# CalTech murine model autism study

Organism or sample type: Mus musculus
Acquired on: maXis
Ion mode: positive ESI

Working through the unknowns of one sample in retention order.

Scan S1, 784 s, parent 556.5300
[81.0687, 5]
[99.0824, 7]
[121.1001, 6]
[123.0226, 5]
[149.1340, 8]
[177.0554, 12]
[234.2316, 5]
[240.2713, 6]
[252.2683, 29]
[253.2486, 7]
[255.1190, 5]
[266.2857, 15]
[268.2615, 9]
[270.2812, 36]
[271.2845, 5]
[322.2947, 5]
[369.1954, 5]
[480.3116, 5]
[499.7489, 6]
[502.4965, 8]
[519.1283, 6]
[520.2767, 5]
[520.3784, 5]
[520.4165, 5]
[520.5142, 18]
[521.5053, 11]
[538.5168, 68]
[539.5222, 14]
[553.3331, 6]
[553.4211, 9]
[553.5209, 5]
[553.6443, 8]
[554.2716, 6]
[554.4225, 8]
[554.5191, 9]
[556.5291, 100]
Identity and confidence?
Ion formula C34H70NO4+; adduct and structure open.

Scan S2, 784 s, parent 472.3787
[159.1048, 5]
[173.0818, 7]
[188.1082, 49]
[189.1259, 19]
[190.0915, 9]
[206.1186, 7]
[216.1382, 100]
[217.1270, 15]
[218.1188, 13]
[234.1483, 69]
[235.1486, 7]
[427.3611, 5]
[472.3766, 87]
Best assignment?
Ion formula probably C30H50NO3+. This scan alone may not settle the call. Estimated probability 0.86.
Assigned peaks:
  216.1382 C14H18NO+
  234.1483 C14H20NO2+
  472.3766 precursor

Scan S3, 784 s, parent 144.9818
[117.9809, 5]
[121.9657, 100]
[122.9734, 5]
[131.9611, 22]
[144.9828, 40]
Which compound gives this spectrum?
Likely inorganic or metal-containing ion. Estimated probability 0.80.

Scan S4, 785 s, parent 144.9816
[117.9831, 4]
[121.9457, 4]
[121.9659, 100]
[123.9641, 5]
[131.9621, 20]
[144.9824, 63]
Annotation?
Likely inorganic or metal-containing ion. Estimated probability 0.80.

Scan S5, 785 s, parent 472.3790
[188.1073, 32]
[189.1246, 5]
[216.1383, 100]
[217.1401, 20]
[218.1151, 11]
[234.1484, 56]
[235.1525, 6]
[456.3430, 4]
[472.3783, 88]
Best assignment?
Ion formula probably C30H50NO3+. Estimated probability 0.70.
Assigned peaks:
  188.1073 C12H14NO+
  216.1383 C14H18NO+
  234.1484 C14H20NO2+
  472.3783 precursor

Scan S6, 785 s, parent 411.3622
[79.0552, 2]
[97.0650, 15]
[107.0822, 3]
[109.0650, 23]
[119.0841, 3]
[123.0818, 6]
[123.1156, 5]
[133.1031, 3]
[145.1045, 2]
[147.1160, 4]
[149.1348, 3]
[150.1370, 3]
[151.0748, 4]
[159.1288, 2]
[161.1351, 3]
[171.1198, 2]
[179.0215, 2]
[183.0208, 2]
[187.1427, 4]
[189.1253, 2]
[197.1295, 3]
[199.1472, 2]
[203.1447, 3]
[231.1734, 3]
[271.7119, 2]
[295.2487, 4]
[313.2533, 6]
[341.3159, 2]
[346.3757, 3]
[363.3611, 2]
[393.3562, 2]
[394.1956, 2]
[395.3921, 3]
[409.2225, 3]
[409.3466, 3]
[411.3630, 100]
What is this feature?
Ion C29H47O+, likely [M+H]+ of C29H46O; structure open.

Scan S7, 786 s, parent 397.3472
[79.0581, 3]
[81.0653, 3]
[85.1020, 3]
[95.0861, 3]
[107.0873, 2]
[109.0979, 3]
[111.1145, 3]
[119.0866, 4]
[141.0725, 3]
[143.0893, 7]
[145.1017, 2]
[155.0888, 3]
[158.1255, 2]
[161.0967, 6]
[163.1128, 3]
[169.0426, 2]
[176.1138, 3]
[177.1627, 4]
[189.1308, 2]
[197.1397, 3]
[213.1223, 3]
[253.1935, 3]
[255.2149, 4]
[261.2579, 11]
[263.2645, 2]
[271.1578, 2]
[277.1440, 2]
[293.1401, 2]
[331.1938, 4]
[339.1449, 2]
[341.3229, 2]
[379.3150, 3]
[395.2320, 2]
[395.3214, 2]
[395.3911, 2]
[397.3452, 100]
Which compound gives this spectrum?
Ion formula probably C28H45O+. This scan alone may not settle the call.

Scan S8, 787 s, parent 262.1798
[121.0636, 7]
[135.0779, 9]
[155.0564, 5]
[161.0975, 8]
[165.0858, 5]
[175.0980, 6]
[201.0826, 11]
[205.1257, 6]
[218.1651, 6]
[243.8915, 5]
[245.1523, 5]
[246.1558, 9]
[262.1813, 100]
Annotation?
Ion formula probably C16H24NO2+.

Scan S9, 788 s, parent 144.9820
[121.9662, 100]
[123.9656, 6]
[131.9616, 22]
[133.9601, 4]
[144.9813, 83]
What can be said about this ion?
Likely inorganic or metal-containing ion. Estimated probability 0.80.

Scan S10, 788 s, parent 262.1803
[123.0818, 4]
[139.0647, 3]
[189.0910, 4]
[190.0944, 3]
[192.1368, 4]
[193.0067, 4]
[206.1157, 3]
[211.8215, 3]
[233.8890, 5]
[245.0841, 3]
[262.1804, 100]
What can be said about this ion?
Ion formula probably C16H24NO2+. This scan alone may not settle the call.

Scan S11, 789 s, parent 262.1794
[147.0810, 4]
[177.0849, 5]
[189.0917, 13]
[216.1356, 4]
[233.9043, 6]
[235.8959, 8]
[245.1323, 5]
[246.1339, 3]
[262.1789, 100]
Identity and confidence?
Ion formula probably C16H24NO2+.

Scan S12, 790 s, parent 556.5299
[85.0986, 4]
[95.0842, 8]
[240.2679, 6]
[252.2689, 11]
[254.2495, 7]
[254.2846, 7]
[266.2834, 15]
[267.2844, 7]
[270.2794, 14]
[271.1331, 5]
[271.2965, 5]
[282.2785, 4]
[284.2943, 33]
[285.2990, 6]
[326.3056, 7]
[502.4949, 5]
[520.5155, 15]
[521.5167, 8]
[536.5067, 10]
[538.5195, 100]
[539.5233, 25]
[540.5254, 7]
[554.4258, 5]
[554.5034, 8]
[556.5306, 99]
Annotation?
Probably Cer 34:0;O3, C34H69NO4, as [M+H]+. Estimated probability 0.83.
Assigned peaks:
  240.2679 C16H34N+
  252.2689 C17H34N+
  254.2846 C17H36N+
  266.2834 C18H36N+
  270.2794 C17H36NO+
  282.2785 C18H36NO+
  284.2943 C18H38NO+
  326.3056 C20H40NO2+
  538.5195 C34H68NO3+ loss of H2O
  556.5306 precursor

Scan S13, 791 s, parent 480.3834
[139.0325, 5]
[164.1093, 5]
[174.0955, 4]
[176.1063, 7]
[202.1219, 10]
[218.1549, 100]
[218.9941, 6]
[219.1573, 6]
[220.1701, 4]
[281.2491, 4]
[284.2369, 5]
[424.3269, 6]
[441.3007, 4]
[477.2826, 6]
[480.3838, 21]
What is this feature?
Ion formula probably C32H50NO2+.

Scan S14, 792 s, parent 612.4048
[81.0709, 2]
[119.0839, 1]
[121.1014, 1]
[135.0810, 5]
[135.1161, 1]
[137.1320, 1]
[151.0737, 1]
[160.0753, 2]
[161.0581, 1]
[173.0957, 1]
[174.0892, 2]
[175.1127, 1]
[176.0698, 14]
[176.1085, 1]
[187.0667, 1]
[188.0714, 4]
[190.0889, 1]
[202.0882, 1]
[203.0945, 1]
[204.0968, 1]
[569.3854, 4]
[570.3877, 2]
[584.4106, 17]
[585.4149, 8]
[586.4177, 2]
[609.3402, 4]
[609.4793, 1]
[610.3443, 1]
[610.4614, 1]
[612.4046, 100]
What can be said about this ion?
Losses from the precursor: CO to 584.4106. Fragments with one fitting formula: 137.1320 C10H17+, 135.1161 C10H15+. No formula scored well. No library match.

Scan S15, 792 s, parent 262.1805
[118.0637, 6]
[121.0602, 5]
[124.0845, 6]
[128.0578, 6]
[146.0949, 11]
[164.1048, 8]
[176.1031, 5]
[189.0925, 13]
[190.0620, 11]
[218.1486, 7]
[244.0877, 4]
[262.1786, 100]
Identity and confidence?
Ion formula probably C16H24NO2+. This scan alone may not settle the call.

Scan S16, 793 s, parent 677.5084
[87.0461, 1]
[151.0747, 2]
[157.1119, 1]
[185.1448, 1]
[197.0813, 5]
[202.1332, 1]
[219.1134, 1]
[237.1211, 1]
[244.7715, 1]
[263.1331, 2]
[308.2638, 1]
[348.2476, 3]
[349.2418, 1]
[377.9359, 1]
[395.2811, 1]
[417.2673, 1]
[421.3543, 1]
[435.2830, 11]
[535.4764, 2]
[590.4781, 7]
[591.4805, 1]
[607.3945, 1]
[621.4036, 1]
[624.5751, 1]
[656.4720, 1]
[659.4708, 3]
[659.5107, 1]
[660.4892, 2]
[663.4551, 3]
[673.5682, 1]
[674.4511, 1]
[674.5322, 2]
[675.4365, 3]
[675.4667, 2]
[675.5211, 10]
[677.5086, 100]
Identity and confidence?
Ion formula C37H70N2NaO7+; adduct and structure open. Another ion of the same compound would help confirm this.
